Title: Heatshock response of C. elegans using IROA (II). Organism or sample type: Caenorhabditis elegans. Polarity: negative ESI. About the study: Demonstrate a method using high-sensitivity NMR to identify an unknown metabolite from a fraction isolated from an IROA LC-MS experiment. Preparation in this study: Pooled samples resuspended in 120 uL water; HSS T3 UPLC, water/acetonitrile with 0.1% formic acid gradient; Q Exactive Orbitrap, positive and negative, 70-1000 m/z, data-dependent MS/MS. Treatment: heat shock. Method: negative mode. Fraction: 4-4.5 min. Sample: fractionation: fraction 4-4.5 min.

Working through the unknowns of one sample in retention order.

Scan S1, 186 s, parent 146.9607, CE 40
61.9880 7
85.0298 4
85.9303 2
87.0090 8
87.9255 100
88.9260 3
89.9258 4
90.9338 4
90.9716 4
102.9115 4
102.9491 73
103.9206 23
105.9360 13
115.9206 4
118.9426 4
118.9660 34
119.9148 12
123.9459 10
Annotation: Likely inorganic or metal-containing ion. (p = 0.80) The spectrum may be mixed.

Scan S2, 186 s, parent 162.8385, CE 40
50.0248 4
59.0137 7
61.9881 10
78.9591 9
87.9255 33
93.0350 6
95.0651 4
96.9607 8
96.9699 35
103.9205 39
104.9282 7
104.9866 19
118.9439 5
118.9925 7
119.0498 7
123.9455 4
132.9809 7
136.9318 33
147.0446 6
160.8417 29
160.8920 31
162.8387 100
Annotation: Likely inorganic or metal-containing ion. (p = 0.80)

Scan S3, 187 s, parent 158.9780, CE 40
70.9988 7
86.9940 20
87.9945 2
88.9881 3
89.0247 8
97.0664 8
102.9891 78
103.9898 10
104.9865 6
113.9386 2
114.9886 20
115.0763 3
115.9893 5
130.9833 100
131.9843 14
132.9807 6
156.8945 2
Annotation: Precursor loses CO to 130.9833, CO2 to 114.9886.

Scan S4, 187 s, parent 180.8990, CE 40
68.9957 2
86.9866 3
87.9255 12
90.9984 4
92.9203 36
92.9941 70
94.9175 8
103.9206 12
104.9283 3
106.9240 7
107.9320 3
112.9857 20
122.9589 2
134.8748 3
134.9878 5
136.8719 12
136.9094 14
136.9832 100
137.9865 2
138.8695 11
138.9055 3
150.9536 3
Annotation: Likely inorganic or metal-containing ion. (p = 0.80) The spectrum may be mixed.

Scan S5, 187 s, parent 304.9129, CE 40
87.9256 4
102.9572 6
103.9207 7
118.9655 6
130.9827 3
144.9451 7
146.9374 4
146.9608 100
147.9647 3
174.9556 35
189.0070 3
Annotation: Likely inorganic or metal-containing ion. (p = 0.80)

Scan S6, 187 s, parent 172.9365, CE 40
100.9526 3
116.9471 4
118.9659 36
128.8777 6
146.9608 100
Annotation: Likely inorganic or metal-containing ion. (p = 0.80) The spectrum may be mixed.

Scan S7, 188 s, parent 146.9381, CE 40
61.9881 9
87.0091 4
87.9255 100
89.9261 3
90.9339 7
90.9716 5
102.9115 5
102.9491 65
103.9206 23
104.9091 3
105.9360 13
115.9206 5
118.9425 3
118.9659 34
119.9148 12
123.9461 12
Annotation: Likely inorganic or metal-containing ion. (p = 0.80)

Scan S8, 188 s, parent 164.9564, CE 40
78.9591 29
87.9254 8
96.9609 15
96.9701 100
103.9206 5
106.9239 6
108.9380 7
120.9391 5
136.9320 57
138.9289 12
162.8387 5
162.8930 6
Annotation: Likely inorganic or metal-containing ion. (p = 0.80) The spectrum may be mixed.

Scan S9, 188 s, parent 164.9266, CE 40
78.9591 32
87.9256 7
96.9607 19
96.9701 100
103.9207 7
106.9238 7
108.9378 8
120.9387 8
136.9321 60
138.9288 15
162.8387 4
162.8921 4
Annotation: Likely inorganic or metal-containing ion. (p = 0.80) The spectrum may be mixed.

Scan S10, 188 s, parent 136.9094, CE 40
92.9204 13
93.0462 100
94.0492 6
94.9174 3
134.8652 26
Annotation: Likely inorganic or metal-containing ion. This scan alone may not settle the call. (p = 0.78) The spectrum may be mixed.

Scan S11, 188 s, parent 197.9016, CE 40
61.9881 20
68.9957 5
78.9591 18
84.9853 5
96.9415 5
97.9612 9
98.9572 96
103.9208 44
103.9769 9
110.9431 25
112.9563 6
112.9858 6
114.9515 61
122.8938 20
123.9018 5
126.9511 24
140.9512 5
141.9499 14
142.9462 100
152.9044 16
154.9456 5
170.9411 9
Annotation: Likely inorganic or metal-containing ion. (p = 0.80)

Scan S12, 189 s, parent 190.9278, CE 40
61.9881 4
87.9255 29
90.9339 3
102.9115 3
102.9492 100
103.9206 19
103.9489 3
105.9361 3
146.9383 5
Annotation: Likely inorganic or metal-containing ion. (p = 0.80)

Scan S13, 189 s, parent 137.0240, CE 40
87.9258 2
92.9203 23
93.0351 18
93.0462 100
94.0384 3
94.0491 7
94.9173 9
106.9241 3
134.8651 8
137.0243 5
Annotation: The ion is C7H5O3-. Some main peaks are unassigned, so the spectrum may be mixed. The spectrum may be mixed.

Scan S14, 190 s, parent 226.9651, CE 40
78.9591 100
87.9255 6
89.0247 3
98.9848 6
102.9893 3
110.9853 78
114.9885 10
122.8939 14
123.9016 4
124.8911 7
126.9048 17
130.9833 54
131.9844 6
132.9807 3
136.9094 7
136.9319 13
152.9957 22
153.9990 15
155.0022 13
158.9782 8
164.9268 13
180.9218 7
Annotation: Likely inorganic or metal-containing ion. (p = 0.80) The spectrum may be mixed.

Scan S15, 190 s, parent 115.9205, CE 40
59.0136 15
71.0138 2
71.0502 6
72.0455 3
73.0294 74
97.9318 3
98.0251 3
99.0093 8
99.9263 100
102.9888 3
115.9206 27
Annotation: Unassigned.

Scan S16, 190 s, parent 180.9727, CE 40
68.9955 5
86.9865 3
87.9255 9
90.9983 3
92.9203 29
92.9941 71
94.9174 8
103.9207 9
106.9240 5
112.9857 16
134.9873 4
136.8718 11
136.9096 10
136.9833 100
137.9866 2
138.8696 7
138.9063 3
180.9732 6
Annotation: Likely inorganic or metal-containing ion. (p = 0.80)

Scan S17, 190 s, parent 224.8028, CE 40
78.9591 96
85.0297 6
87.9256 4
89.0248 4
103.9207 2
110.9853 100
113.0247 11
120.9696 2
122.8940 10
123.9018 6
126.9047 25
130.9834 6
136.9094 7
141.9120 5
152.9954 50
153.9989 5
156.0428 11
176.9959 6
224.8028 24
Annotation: Likely inorganic or metal-containing ion. (p = 0.65) The spectrum may be mixed.

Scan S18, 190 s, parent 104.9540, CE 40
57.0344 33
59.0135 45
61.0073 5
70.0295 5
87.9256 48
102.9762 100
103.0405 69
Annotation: No annotation.

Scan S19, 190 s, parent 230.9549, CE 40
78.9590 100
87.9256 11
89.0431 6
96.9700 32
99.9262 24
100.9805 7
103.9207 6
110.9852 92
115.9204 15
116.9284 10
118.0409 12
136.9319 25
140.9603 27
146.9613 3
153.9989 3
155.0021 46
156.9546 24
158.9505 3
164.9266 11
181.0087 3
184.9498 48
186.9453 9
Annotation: Likely inorganic or metal-containing ion. (p = 0.65)

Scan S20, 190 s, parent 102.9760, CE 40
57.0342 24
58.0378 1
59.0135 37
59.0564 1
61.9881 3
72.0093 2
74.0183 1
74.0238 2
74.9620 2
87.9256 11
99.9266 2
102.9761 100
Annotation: No annotation. The spectrum may be mixed.

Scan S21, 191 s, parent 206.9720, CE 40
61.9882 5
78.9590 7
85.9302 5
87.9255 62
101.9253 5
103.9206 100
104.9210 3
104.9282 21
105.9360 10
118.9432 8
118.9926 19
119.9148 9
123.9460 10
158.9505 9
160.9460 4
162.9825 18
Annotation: Likely inorganic or metal-containing ion. (p = 0.80)

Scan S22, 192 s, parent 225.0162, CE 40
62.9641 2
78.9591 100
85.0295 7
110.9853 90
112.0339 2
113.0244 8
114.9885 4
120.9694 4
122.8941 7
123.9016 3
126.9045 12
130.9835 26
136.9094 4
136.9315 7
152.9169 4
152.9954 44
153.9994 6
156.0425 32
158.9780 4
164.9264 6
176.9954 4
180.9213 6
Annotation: Precursor loses C6H10O4 to 78.9591.
